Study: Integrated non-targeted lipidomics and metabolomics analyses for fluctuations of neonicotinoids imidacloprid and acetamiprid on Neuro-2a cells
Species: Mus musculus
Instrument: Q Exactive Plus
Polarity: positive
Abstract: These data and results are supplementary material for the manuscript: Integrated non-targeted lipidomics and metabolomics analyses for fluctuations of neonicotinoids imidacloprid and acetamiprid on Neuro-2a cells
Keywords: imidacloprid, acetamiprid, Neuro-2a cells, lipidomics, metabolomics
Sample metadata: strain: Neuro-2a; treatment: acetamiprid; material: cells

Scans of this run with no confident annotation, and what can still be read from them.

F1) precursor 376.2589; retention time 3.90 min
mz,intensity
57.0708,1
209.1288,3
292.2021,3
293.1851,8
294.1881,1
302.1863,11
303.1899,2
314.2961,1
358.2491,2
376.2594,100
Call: Likely CC(C)(C)C(=O)Nc1cc(NC(=O)C(C)(C)C)cc(NC(=O)C(C)(C)C)c1 (C21H33N3O3, [M+H]+). (p = 0.76).
Possible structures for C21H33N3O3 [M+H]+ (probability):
  CC(C)(C)C(=O)Nc1cc(NC(=O)C(C)(C)C)cc(NC(=O)C(C)(C)C)c1 (0.76)
  something else (0.24)
Peak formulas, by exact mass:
  376.2594 C21H34N3O3+ precursor
  358.2491 C21H32N3O2+ (loss of H2O)
  302.1863 C17H24N3O2+ (loss of C4H10O)
  292.2021 C16H26N3O2+ (*Nc1cc(NC(=O)C(C)(C)C)cc(NC(=O)C(C)(C)C)c1)
  209.1288 C11H17N2O2+
  57.0708 C4H9+ (*C(C)(C)C)

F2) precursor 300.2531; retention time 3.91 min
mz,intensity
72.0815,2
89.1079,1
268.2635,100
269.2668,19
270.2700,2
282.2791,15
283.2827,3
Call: Tentative composition C17H34NO3+.

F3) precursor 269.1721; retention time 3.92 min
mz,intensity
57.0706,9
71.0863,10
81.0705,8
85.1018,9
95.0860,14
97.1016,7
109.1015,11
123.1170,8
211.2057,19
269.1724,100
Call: Low-mass fragments fit 97.1016 C7H13+, 85.1018 C6H13+, 71.0863 C5H11+, 57.0706 C4H9+. No formula scored well. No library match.

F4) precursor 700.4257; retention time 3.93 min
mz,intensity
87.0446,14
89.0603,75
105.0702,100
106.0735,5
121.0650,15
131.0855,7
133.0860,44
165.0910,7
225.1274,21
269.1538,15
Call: Ion C36H62NO12+, likely [M+NH4]+ of C36H58O12; structure open. (p = 0.81).
Possible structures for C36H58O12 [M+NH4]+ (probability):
  CC(c1ccccc1)c1ccc(OCCOCCOCCOCCOCCOCCOCCOCCOCCOCCOCCO)cc1 (in silico) (0.09)
  OCCOCCOCCOCCOCCOCCOCCOCCOCCOCCOCCOc1ccc(CCc2ccccc2)cc1 (in silico) (0.04)
  something else (0.87)
Peak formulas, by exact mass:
  269.1538 C18H21O2+
  225.1274 C16H17O+
  165.0910 C10H13O2+
  133.0860 C6H13O3+
  131.0855 C10H11+
  121.0650 C8H9O+
  105.0702 C8H9+
  89.0603 C4H9O2+
  87.0446 C4H7O2+

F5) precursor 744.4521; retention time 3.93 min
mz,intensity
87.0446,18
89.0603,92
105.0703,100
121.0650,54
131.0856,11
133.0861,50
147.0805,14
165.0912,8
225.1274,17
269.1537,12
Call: Ion C38H66NO13+, likely [M+NH4]+ of C38H62O13; structure open. (p = 0.88).
Peak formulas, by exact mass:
  269.1537 C18H21O2+
  225.1274 C16H17O+
  165.0912 C10H13O2+
  147.0805 C10H11O+
  133.0861 C6H13O3+
  131.0856 C10H11+
  121.0650 C8H9O+
  105.0703 C8H9+
  89.0603 C4H9O2+
  87.0446 C4H7O2+

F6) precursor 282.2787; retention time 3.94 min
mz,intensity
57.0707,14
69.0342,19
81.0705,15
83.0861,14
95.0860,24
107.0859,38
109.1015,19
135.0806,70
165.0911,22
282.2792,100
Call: The ion is C18H36NO+. (p = 0.96).
Peak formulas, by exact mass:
  282.2792 C18H36NO+ precursor
  109.1015 C8H13+
  107.0859 C8H11+
  95.0860 C7H11+
  83.0861 C6H11+
  81.0705 C6H9+
  69.0342 C4H5O+
  57.0707 C4H9+

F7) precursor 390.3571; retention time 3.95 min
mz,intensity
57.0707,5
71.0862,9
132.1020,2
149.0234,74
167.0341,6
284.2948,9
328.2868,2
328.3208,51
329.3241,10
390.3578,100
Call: The ion is C22H48NO4+.

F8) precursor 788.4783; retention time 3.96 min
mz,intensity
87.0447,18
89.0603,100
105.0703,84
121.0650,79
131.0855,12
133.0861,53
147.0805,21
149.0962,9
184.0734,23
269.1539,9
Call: Ion C40H70NO14+, likely [M+NH4]+ of C40H66O14; structure open. (p = 0.80).
Peak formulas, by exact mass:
  269.1539 C18H21O2+
  184.0734 C9H12O4+•
  149.0962 C10H13O+
  147.0805 C10H11O+
  133.0861 C6H13O3+
  131.0855 C10H11+
  121.0650 C8H9O+
  105.0703 C8H9+
  89.0603 C4H9O2+
  87.0447 C4H7O2+

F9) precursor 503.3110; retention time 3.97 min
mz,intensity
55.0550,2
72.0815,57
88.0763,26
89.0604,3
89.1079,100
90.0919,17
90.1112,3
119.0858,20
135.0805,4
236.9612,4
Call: Low-mass fragments fit 119.0858 C9H11+, 90.0919 C4H12NO+, 89.1079 C4H13N2+, 88.0763 C4H10NO+, 72.0815 C4H10N+. Tentative formulas, best first: C28H43N2O6+, score 0.29. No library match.

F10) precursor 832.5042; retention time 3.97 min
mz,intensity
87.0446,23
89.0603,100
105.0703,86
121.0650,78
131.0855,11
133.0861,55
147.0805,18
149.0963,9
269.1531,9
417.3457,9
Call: Ion C42H74NO15+, likely [M+NH4]+ of C42H70O15; structure open. (p = 0.81).
Peak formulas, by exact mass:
  149.0963 C10H13O+
  147.0805 C10H11O+
  133.0861 C6H13O3+
  131.0855 C10H11+
  121.0650 C8H9O+
  105.0703 C8H9+
  89.0603 C4H9O2+
  87.0446 C4H7O2+

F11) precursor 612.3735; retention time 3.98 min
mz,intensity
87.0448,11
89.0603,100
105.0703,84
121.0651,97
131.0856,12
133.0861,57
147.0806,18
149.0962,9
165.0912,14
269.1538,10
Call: Ion C32H54NO10+, likely [M+NH4]+ of C32H50O10; structure open. (p = 0.90).
Possible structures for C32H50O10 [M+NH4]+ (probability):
  CC(c1ccccc1)c1ccc(OCCOCCOCCOCCOCCOCCOCCOCCOCCO)cc1 (in silico) (0.09)
  OCCOCCOCCOCCOCCOCCOCCOCCOCCOc1ccccc1CCc1ccccc1 (in silico) (0.03)
  something else (0.88)
Peak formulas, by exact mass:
  269.1538 C18H21O2+
  165.0912 C10H13O2+
  149.0962 C10H13O+
  147.0806 C10H11O+
  133.0861 C6H13O3+
  131.0856 C10H11+
  121.0651 C8H9O+
  105.0703 C8H9+
  89.0603 C4H9O2+
  87.0448 C4H7O2+

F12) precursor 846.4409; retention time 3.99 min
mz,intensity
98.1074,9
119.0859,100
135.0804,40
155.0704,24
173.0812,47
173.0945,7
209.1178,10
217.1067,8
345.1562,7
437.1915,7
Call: Low-mass fragments fit 119.0859 C9H11+. No formula scored well. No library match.

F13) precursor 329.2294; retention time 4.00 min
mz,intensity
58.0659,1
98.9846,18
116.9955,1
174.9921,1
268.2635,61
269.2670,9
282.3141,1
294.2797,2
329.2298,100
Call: The ion is C16H34NaO5+. Another ion of the same compound would help confirm this.

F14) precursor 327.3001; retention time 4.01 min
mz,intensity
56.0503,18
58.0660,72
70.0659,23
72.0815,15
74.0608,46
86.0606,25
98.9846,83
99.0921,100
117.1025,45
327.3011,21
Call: Tentative composition C19H39N2O2+. (p = 0.77).
Peak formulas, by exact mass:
  327.3011 C19H39N2O2+ precursor
  117.1025 C5H13N2O+
  99.0921 C5H11N2+
  86.0606 C4H8NO+
  74.0608 C3H8NO+
  72.0815 C4H10N+
  70.0659 C4H8N+
  58.0660 C3H8N+
  56.0503 C3H6N+

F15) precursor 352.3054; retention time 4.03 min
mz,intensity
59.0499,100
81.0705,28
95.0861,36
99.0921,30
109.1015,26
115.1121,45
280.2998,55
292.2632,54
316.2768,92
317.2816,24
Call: Ion C18H42NO5+, likely [M+NH4]+ of C18H38O5; structure open. This scan alone may not settle the call. (p = 0.73).
Peak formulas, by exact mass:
  115.1121 C7H15O+
  109.1015 C8H13+
  95.0861 C7H11+
  81.0705 C6H9+
  59.0499 C3H7O+

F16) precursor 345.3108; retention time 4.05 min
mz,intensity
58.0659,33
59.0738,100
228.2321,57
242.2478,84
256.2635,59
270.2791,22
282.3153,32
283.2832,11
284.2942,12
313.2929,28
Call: Tentative composition C19H41N2O3+. Another ion of the same compound would help confirm this. (p = 0.68).
Peak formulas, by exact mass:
  270.2791 C17H36NO+ (loss of C2H5NO2)
  256.2635 C16H34NO+ (loss of C3H7NO2)
  242.2478 C15H32NO+
  228.2321 C14H30NO+
  58.0659 C3H8N+

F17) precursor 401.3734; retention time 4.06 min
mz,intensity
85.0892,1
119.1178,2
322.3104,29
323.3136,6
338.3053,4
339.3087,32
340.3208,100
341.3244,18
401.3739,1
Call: Tentatively CCCCCCC(O)CCCCCCCCCCC(=O)NCCC[N+](C)(C)[O-] or a related isomer (C23H48N2O3, [M+H]+). (p = 0.68).
Possible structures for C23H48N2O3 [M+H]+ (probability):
  CCCCCCC(O)CCCCCCCCCCC(=O)NCCC[N+](C)(C)[O-] (0.68)
  something else (0.32)
Peak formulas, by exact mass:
  401.3739 C23H49N2O3+ precursor
  340.3208 C21H42NO2+ (loss of C2H7NO)
  338.3053 C21H40NO2+ (loss of C2H9NO)
  322.3104 C21H40NO+ (loss of C2H9NO2)

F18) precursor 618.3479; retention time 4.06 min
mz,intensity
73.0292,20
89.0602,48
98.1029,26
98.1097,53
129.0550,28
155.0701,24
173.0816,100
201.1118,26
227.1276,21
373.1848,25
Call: Low-mass fragments fit 173.0816 C8H13O4+, 129.0550 C6H9O3+, 89.0602 C4H9O2+, 73.0292 C3H5O2+. No formula scored well. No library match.

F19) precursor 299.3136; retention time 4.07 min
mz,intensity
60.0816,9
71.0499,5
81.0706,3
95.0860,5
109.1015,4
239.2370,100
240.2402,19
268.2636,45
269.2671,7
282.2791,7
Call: Tentative composition C19H40NO+. The selected precursor is its M+1 isotope peak. (p = 0.59)

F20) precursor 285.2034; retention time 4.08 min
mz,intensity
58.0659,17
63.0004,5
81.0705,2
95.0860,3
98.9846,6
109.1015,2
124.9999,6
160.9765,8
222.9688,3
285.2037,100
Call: Low-mass fragments fit 81.0705 C6H9+, 58.0659 C3H8N+. No formula scored well. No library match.

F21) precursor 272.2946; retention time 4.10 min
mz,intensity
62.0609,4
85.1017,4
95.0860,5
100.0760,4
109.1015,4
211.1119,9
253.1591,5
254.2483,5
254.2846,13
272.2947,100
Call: Tentative composition C17H38NO+.

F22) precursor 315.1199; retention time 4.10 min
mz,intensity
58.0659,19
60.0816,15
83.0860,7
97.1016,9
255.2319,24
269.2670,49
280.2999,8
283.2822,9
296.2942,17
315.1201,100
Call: Low-mass fragments fit 97.1016 C7H13+, 83.0860 C6H11+, 60.0816 C3H10N+, 58.0659 C3H8N+. No formula scored well. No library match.

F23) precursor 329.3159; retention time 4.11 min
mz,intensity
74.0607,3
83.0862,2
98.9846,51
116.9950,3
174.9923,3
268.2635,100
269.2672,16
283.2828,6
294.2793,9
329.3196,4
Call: Tentatively N,N-dimethyl-3-(tetradecanoylamino)propan-1-amine oxide, CCCCCCCCCCCCCC(=O)NCCC[N+](C)(C)[O-] or a related isomer (C19H40N2O2, [M+H]+). (p = 0.54).
Possible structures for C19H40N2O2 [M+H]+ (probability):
  N,N-dimethyl-3-(tetradecanoylamino)propan-1-amine oxide, CCCCCCCCCCCCCC(=O)NCCC[N+](C)(C)[O-] (0.54)
  something else (0.46)
Peak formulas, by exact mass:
  329.3196 C19H41N2O2+ precursor
  294.2793 C19H36NO+ (loss of H2O + NH3)
  268.2635 C17H34NO+ (loss of C2H7NO)

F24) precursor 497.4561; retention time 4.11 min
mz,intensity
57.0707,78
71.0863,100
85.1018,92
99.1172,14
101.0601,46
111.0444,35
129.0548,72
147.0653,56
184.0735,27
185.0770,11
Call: Tentative composition C31H61O4+. This scan alone may not settle the call. (p = 0.90).
Peak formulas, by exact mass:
  147.0653 C6H11O4+
  129.0548 C6H9O3+
  111.0444 C6H7O2+
  101.0601 C5H9O2+
  99.1172 C7H15+
  85.1018 C6H13+
  71.0863 C5H11+
  57.0707 C4H9+

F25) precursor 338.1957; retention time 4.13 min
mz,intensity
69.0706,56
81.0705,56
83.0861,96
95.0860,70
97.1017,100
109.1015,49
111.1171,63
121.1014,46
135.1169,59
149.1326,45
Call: Mass differences fit C8H13NO5 to 135.1169. Tentative formulas, best first: C18H28NO5+, score 0.79. Assuming C18H28NO5+: peaks explained: 149.1326 C11H17+, 135.1169 C10H15+, 121.1014 C9H13+, 111.1171 C8H15+, 109.1015 C8H13+, 97.1017 C7H13+, 95.0860 C7H11+, 83.0861 C6H11+, 81.0705 C6H9+, 69.0706 C5H9+. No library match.

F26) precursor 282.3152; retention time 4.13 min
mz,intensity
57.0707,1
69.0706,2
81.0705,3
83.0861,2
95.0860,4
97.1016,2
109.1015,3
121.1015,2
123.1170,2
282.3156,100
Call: Tentative composition C19H40N+. (p = 0.69).
Peak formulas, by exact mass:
  282.3156 C19H40N+ precursor
  123.1170 C9H15+
  109.1015 C8H13+
  97.1016 C7H13+
  95.0860 C7H11+
  83.0861 C6H11+
  81.0705 C6H9+
  69.0706 C5H9+
  57.0707 C4H9+

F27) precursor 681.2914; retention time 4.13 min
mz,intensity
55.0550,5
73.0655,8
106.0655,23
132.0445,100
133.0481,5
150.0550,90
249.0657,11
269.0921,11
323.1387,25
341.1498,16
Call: Tentative composition C38H41N4O8+. (p = 0.53).
Peak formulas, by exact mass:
  341.1498 C19H21N2O4+
  323.1387 C19H19N2O3+
  269.0921 C15H13N2O3+
  249.0657 C15H9N2O2+
  150.0550 C8H8NO2+
  132.0445 C8H6NO+
  106.0655 C7H8N+
  73.0655 C4H9O+
  55.0550 C4H7+

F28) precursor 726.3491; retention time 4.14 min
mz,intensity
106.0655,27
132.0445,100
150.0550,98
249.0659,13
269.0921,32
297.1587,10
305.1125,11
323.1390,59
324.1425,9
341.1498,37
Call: Low-mass fragments fit 106.0655 C7H8N+. No formula scored well. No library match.

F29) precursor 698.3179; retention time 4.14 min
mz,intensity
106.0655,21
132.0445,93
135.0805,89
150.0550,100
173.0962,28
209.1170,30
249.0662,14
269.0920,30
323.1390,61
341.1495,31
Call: Low-mass fragments fit 106.0655 C7H8N+. No formula scored well. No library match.

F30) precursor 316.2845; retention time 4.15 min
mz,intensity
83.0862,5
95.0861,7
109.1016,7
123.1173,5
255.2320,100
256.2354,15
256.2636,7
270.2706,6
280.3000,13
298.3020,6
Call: Ion C18H38NO3+, likely [M+NH4]+ of C18H34O3; structure open. (p = 0.73).
Peak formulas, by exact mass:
  256.2636 C16H34NO+ (loss of C2H4O2)
  255.2320 C16H31O2+ (loss of C2H7NO)
  123.1173 C9H15+
  109.1016 C8H13+
  95.0861 C7H11+
  83.0862 C6H11+

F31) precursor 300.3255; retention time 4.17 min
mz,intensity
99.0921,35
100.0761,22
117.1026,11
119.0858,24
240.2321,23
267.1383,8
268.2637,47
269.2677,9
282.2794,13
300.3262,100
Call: Low-mass fragments fit 100.0761 C5H10NO+, 99.0921 C5H11N2+. No formula scored well. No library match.

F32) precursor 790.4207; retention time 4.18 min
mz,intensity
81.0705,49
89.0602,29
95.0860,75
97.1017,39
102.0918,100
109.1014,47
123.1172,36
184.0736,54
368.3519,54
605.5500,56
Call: Low-mass fragments fit 123.1172 C9H15+, 109.1014 C8H13+, 102.0918 C5H12NO+, 97.1017 C7H13+, 95.0860 C7H11+, 89.0602 C4H9O2+, 81.0705 C6H9+. No formula scored well. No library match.

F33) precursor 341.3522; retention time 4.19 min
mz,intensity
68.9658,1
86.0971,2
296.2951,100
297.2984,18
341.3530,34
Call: [M+H]+ of C21H44N2O; probably N-[3-(dimethylamino)propyl]hexadecanamide, CCCCCCCCCCCCCCCC(=O)NCCCN(C)C or a near isomer. (p = 0.71).
Possible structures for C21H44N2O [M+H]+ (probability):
  N-[3-(dimethylamino)propyl]hexadecanamide, CCCCCCCCCCCCCCCC(=O)NCCCN(C)C (0.71)
  something else (0.29)
Peak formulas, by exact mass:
  341.3530 C21H45N2O+ precursor
  296.2951 C19H38NO+ (loss of C2H7N)

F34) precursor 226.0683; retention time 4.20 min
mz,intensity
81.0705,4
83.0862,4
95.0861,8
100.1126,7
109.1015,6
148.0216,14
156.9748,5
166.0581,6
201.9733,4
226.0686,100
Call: Mass differences fit C6H6 to 148.0216. No formula scored well. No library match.
